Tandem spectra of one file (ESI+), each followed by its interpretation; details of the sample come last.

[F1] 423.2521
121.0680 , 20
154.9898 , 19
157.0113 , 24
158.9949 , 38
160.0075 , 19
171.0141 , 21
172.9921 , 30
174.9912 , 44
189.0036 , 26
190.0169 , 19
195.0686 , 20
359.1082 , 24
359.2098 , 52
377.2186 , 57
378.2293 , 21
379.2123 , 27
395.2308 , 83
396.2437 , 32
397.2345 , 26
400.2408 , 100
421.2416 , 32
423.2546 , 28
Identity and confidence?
Mass differences fit CH3NO to 378.2293. Retention time: 11.0 min.

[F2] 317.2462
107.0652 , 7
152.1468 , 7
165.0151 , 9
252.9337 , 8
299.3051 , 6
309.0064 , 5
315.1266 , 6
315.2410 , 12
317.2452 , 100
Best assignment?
Composition C19H34NaO2+; not identified further. This ion alone may not settle the call. Retention time: 11.0 min.

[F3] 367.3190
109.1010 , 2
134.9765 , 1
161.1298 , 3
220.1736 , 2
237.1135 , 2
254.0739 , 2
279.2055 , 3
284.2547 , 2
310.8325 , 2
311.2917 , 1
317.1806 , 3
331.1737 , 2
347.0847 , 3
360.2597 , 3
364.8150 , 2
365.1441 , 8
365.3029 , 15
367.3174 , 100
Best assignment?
Ion formula probably C21H44NaO3+. This scan alone may not settle the call. Retention time: 10.9 min.

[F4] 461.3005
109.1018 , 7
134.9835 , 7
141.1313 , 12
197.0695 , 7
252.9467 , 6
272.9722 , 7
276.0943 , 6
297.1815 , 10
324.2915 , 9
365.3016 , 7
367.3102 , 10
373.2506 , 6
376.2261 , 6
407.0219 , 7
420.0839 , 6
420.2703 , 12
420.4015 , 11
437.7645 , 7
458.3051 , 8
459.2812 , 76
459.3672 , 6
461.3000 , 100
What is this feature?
Ion formula probably C22H47NaO6P+. This ion alone may not settle the call. Retention time: 10.7 min.

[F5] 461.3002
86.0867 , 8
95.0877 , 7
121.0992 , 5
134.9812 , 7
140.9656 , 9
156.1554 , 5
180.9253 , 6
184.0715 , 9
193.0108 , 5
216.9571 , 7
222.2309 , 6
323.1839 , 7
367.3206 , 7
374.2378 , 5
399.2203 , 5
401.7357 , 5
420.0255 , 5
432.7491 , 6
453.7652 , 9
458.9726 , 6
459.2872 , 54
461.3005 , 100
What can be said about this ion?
Ion formula probably C22H47NaO6P+. This ion alone may not settle the call. Retention time: 10.7 min.

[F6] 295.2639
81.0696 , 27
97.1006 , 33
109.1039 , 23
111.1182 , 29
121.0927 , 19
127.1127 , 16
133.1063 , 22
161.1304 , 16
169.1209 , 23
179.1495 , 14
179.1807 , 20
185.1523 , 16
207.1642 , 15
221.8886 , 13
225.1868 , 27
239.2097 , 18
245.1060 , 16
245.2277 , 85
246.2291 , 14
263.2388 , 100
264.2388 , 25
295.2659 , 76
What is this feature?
Fragments with one fitting formula: 97.1006 C7H13+, 81.0696 C6H9+. Retention time: 11.1 min.

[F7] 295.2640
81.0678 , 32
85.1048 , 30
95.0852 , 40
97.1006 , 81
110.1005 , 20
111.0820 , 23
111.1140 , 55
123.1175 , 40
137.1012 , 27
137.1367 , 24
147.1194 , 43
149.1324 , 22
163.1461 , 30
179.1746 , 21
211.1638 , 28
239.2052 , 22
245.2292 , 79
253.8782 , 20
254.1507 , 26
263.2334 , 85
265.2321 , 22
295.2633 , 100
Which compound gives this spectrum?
Composition C19H35O2+; not identified further. Much of the strong signal is not assigned to this ion. Retention time: 11.0 min.

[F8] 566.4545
81.0303 , 1
99.0764 , 2
104.1068 , 31 C5H14NO+
105.1048 , 3
124.9977 , 3
184.0749 , 8
185.0814 , 2
192.9708 , 2
268.1406 , 1
274.0380 , 1
389.2655 , 1
404.2542 , 1
456.5605 , 1
477.2803 , 2
490.7551 , 1
533.6826 , 1
539.4937 , 1
542.2209 , 1
550.4979 , 1
563.3918 , 2
564.4595 , 2
566.4559 , 100 C30H65NO6P+ precursor
Best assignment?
Likely the lipid LPC O-22:0 (C30H64NO6P, [M+H]+). Estimated probability 0.74. Retention time: 10.7 min.

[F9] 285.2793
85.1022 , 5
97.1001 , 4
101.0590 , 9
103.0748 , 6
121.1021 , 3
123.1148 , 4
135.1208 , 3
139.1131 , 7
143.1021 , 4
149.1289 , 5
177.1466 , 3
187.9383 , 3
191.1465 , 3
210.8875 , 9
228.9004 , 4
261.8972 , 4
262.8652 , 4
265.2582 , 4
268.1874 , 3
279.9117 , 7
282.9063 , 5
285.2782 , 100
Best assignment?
Ion formula probably C18H37O2+. Retention time: 11.0 min.

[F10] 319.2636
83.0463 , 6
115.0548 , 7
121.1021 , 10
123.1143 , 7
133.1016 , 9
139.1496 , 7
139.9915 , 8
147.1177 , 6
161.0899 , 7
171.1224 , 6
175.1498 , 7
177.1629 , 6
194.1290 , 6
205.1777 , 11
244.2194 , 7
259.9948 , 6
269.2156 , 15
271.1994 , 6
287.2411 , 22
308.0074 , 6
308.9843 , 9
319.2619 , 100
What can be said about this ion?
Ion formula probably C21H35O2+. Retention time: 10.9 min.

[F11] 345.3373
75.0438 , 51 C3H7O2+
77.0600 , 9 C3H9O2+
85.0985 , 9
93.0538 , 100 C3H9O3+
111.1186 , 8
113.0617 , 12
131.0509 , 8
137.0988 , 11
141.1612 , 9
147.0149 , 16
169.1892 , 10
172.9723 , 8
282.9046 , 7
303.8435 , 7
306.1387 , 7
311.7096 , 7
324.6817 , 5
325.2555 , 13
327.2411 , 5
329.2555 , 7
343.1159 , 13
345.3399 , 15 C21H45O3+ precursor
Annotation?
Tentatively the lipid MG O-18:0 (C21H44O3, [M+H]+). Estimated probability 0.57. Retention time: 10.9 min.

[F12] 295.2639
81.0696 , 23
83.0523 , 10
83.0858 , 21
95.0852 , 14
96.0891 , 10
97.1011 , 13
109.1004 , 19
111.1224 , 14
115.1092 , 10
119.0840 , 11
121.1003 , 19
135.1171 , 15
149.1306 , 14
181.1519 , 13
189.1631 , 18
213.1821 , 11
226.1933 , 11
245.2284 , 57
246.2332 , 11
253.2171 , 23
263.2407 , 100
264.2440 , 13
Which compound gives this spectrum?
Composition C19H35O2+; not identified further. Retention time: 11.0 min.

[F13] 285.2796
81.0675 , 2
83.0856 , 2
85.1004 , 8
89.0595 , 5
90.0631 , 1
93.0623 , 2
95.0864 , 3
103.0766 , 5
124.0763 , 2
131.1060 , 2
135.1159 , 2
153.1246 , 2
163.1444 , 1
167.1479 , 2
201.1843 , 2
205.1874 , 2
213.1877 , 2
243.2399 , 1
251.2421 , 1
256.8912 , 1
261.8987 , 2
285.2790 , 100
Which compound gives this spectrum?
Composition C18H37O2+; not identified further. Retention time: 11.0 min.

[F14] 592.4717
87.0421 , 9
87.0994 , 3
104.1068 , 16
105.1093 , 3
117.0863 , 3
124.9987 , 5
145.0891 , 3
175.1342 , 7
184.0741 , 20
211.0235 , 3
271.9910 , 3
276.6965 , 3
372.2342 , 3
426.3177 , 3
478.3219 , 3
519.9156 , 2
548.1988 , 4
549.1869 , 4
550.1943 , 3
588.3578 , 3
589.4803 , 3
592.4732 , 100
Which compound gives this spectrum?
Tentatively the lipid LPC O-24:1 (C32H66NO6P, [M+H]+). Retention time: 10.9 min.

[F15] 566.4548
99.1182 , 2
104.1062 , 24 C5H14NO+
105.0921 , 2
105.1104 , 3
124.9969 , 1
140.1427 , 1 C9H18N+
151.1492 , 1
175.1369 , 1
177.0902 , 1 C11H13O2+
177.1199 , 1
184.0723 , 13
218.0291 , 1
235.0119 , 2
254.1078 , 2
263.0672 , 1
276.8954 , 1
282.2749 , 3
311.2654 , 1
337.8833 , 1
451.7506 , 2
564.4445 , 1
566.4559 , 100 C30H65NO6P+ precursor
What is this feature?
Likely the lipid LPC O-22:0 (C30H64NO6P, [M+H]+). Estimated probability 0.74. Retention time: 10.8 min.

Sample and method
Organism: Mus musculus
Mass spectrometer: maXis
Study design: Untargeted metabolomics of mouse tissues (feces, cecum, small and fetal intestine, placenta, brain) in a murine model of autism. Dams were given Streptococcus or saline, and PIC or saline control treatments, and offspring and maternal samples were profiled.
Treatment: Streptococcus with saline
Material: small intestine
Study: CalTech murine model autism study
MassIVE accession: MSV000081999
